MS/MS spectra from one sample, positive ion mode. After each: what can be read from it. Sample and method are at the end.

{"spectrum": "S1", "precursor_mz": 506.1922, "peakList": {"90.9778": 10, "119.0789": 15, "135.0639": 8, "136.0761": [37, "C8H10NO+"], "146.0618": 18, "207.0907": 10, "252.0963": 10, "269.1298": [21, "C16H17N2O2+"], "270.1082": [10, "C11H16N3O5+"], "280.0968": [8, "C17H14NO3+"], "286.1085": [17, "C16H16NO4+"], "294.1166": 8, "298.1135": 12, "315.1349": [100, "C17H19N2O4+"], "316.1411": 12, "316.9329": 9, "377.0215": 9, "443.1614": [13, "C26H23N2O5+ (CH5NO2 lost)"], "478.1936": 23, "479.2020": 27, "489.1607": 23, "506.1973": [46, "C27H28N3O7+ precursor"]}}
ID: Ion formula probably C27H28N3O7+. Confidence 0.55. Eluted at 137 s.

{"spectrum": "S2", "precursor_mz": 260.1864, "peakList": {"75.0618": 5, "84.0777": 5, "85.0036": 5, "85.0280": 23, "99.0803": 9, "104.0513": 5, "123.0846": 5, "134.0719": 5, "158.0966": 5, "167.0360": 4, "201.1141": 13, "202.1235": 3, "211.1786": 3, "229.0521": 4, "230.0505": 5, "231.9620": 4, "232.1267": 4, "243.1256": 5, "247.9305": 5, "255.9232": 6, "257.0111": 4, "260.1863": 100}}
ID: Composition C13H26NO4+; not identified further. Eluted at 156 s.

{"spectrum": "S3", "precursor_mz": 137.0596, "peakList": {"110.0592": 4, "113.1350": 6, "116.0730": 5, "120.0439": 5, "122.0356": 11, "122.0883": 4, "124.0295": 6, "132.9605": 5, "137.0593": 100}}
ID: Composition C8H9O2+; not identified further. A better scan would help confirm this. Eluted at 146 s.

{"spectrum": "S4", "precursor_mz": 493.2806, "peakList": {"119.0468": 2, "129.1405": 1, "145.0283": [1, "C9H5O2+"], "155.1181": [6, "C8H15N2O+"], "161.0249": 1, "172.1465": 1, "195.0830": 1, "212.1748": 1, "214.1906": 3, "223.0801": 1, "229.1977": 4, "251.0725": 7, "265.0869": [14, "C17H13O3+"], "266.0901": 4, "322.1387": 1, "419.1977": [1, "C25H27N2O4+ (C3H10N2 lost)"], "450.2460": 1, "464.2545": [4, "C27H34N3O4+ (CH3N lost)"], "465.2411": 1, "465.2624": 1, "476.2568": [2, "C28H34N3O4+ (NH3 lost)"], "493.2823": [100, "C28H37N4O4+ precursor"]}}
ID: [M+H]+ of C28H36N4O4; a weak lead is O=C1C2c3cc(ccc3OC2c2ccc(O)cc2)C2CC(O)=NCCCN1CCCCNCCCN2 or something close to it. Confidence 0.51. Eluted at 148 s.
Possible structures for C28H36N4O4 [M+H]+ (probability): O=C1C2c3cc(ccc3OC2c2ccc(O)cc2)C2CC(O)=NCCCN1CCCCNCCCN2 35% | O=C1CC2NCCCNCCCCN(CCCN1)C(=O)C=Cc1ccc(O)c(c1)Oc1ccc2cc1 12% | O=C1CC2NCCCNCCCCN(CCCN1)C(=O)C1c3c(cccc32)OC1c1ccc(O)cc1 11% | O=C1CC2NCCCCNCCCN(CCCN1)C(=O)C1c3cc2ccc3OC1c1ccc(O)cc1 6% | something else 36%

{"spectrum": "S5", "precursor_mz": 285.0211, "peakList": {"108.0438": [27, "C6H6NO+"], "109.0488": 8, "132.0878": 9, "145.0551": 8, "155.9812": 8, "156.0122": [100, "C6H6NO2S+"], "156.0554": [9, "C9H6N3+"], "157.0156": 20, "186.1115": 10, "192.9823": 8, "193.0484": 9, "211.0264": [8, "C9H8ClN2O2+ (CH2N2S lost)"], "215.0253": 8, "229.0897": 8, "230.9727": 12, "233.0666": 8, "240.0468": 9, "255.1282": 8, "275.1156": 15, "275.1632": 13, "278.1742": 15, "285.0205": [36, "C10H10ClN4O2S+ precursor"]}}
ID: [M+H]+ of C10H9ClN4O2S; best candidate, uncertain: Sulfaclozine, Nc1ccc(S(=O)(=O)Nc2cncc(Cl)n2)cc1. Likely class: Benzene and substituted derivatives. Confidence 0.56. Eluted at 150 s.
Possible structures for C10H9ClN4O2S [M+H]+ (probability): Sulfaclozine, Nc1ccc(S(=O)(=O)Nc2cncc(Cl)n2)cc1 56% | Sulfachloropyridazine, Nc1ccc(S(=O)(=O)Nc2ccc(Cl)nn2)cc1 36% | sulfachlorpyrazine, Nc1ccc(S(=O)(=O)Nc2cnc(Cl)cn2)cc1 3% | something else 5%

{"spectrum": "S6", "precursor_mz": 316.2221, "peakList": {"86.0958": [7, "C5H12N+"], "116.0721": 7, "138.0982": 6, "147.0604": 7, "147.1218": 8, "149.0602": [100, "C9H9O2+"], "156.8185": 10, "157.1334": [10, "C8H17N2O+"], "161.0135": 8, "183.1039": 9, "185.1229": 13, "195.1112": 7, "204.0812": 8, "214.9174": 8, "216.0520": 9, "226.1021": 7, "254.1488": 7, "274.1010": 8, "280.0450": 8, "282.1249": 7, "289.0125": 9, "300.1628": 8}}
ID: C15H30N3O4+; most likely C15H29N3O4 as [M+H]+. No structure assigned. A better scan would help confirm this. Confidence 0.85. Eluted at 156 s.
Possible structures for C15H29N3O4 [M+H]+ (probability): Ala-Leu-Leu, CC(C)CC(NC(=O)C(CC(C)C)NC(=O)C(C)N)C(=O)O 10% | Ala-Leu-Ile, CCC(C)C(NC(=O)C(CC(C)C)NC(=O)C(C)N)C(=O)O 4% | Ala-Ile-Ile, CCC(C)C(NC(=O)C(NC(=O)C(C)N)C(C)CC)C(=O)O 3% | Ala-Ile-Leu, CCC(C)C(NC(=O)C(C)N)C(=O)NC(CC(C)C)C(=O)O 3% | something else 80%

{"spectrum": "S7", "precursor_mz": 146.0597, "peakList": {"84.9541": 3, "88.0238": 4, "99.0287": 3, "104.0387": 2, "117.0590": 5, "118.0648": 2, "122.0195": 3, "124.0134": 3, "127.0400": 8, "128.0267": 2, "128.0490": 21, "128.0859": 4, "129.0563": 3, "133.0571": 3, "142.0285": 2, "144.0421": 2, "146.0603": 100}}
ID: Ion formula probably C9H8NO+. May be an in-source fragment. Eluted at 128 s.

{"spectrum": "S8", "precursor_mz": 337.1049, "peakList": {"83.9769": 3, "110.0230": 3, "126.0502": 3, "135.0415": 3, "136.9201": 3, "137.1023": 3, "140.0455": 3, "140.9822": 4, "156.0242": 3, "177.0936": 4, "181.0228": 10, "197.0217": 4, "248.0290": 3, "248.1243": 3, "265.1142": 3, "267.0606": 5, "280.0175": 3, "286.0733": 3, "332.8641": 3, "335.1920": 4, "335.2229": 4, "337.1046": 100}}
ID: Composition C18H18NaO5+; not identified further. This ion alone may not settle the call. Eluted at 160 s.

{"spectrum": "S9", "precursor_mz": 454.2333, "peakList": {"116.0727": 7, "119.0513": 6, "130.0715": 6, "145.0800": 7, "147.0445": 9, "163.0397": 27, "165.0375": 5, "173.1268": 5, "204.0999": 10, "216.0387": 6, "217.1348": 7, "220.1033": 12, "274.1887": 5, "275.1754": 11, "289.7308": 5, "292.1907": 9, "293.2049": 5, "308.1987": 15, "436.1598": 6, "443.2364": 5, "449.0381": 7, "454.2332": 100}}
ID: Ion formula probably C25H32N3O5+. Eluted at 156 s.

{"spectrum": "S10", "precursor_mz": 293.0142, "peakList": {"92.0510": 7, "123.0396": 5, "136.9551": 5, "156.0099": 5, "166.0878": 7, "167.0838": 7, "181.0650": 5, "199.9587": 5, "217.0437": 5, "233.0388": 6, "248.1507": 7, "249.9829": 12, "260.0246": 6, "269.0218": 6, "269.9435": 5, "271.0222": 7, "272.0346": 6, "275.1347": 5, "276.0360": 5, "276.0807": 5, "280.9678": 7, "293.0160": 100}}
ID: Ion formula probably C9H10N4NaO2S2+. A better scan would help confirm this. Eluted at 132 s.

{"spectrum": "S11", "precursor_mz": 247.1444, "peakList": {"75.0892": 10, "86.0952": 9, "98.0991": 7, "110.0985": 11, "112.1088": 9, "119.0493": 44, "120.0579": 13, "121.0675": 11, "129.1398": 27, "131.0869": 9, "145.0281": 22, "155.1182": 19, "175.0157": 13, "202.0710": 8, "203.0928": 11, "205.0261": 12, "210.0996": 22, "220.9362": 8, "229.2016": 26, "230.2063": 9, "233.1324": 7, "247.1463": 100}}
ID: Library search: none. No formula scored well. Low-mass fragments fit 155.1182 C8H15N2O+. Eluted at 148 s.

{"spectrum": "S12", "precursor_mz": 192.0656, "peakList": {"128.0492": [8, "C9H6N+ (CH2O2 + H2O lost)"], "132.0430": 5, "146.0599": [100, "C9H8NO+ (CH2O2 lost)"], "147.0634": 7, "174.0555": [38, "C10H8NO2+ (H2O lost)"], "175.0584": 4, "192.0658": [19, "C10H10NO3+ precursor"]}}
ID: [M+H]+ of C10H9NO3, probably (2-oxo-2,3-dihydro-1H-indol-3-yl)acetic acid, O=C(O)CC1C(O)=Nc2ccccc21. Likely class: Indoles and derivatives. Confidence 0.78. Eluted at 130 s.
Possible structures for C10H9NO3 [M+H]+ (probability): (2-oxo-2,3-dihydro-1H-indol-3-yl)acetic acid, O=C(O)CC1C(O)=Nc2ccccc21 78% | 4-hydroxy-1,2-dihydroquinoline-2-carboxylic acid, O=C(O)C1C=C(O)c2ccccc2N1 3% | something else 19%

{"spectrum": "S13", "precursor_mz": 377.1458, "peakList": {"86.0940": 5, "97.1007": [3, "C7H13+"], "110.0770": 3, "135.9188": 3, "145.0789": 3, "149.1037": [3, "C4H13N4O2+"], "172.0876": [9, "C10H10N3+"], "198.0697": 4, "214.0399": 3, "216.0757": 6, "217.0792": 3, "243.0903": [45, "C14H13NO3+•"], "244.0969": [4, "C14H14NO3+"], "265.8705": 3, "309.1410": 3, "310.0887": 3, "352.9902": 3, "353.9070": 3, "359.1393": 5, "360.1358": 4, "360.8973": 4, "377.1451": [100, "C17H21N4O6+ precursor"]}}
ID: [M+H]+ of C17H20N4O6; best candidate, uncertain: Riboflavin, Cc1cc2nc3c(=O)[nH]c(=O)nc-3n(CC(O)C(O)C(O)CO)c2cc1C. Likely class: Pteridines and derivatives. Confidence 0.56. Eluted at 138 s.
Possible structures for C17H20N4O6 [M+H]+ (probability): Riboflavin, Cc1cc2nc3c(=O)[nH]c(=O)nc-3n(CC(O)C(O)C(O)CO)c2cc1C 56% | Cc1ccc2c(nc3c(=O)[nH]c(=O)nc-3n2CC(O)C(O)C(O)CO)c1C 8% | C=c1nc2c(c(=O)[nH]1)=Nc1cc(C)c(O)cc1N2CC(O)C(O)C(O)CO 4% | Cc1ccc2nc3c(=O)[nH]c(=O)nc-3n(CC(O)C(O)C(O)CO)c2c1C 3% | something else 29%

{"spectrum": "S14", "precursor_mz": 323.1594, "peakList": {"120.9107": 4, "124.0776": 16, "136.0762": [12, "C8H10NO+"], "144.8914": 5, "157.0832": 4, "160.0583": 6, "164.0708": [75, "C9H10NO2+"], "165.0734": 9, "169.0778": 4, "182.0810": [100, "C9H12NO3+"], "183.0832": 23, "204.9702": 4, "205.1219": 4, "224.1162": 4, "226.0625": 4, "259.0356": 6, "264.0573": 4, "274.8395": 4, "275.1399": [5, "C15H19N2O3+ (CH4O2 lost)"], "279.0482": 4, "288.1133": 6, "320.9875": 4}}
ID: Ion formula probably C16H23N2O5+. A better scan would help confirm this. Confidence 0.77. Eluted at 157 s.

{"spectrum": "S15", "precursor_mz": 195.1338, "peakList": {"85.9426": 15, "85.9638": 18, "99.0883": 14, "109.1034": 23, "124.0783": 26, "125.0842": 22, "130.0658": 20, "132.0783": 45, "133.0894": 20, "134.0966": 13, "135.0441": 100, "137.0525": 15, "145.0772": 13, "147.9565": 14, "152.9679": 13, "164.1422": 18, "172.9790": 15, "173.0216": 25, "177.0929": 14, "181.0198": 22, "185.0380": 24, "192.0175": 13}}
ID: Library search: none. No formula scored well. Eluted at 147 s.

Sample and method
Organism: Homo sapiens
Instrument: impact
This injection: material: feces; method: C18 reverse phase, ESI positive, Maxis Impact HD; extract: ethanol-water (9:1); time: day 6; clinical group: healthy
Title: Malawi Legume Study
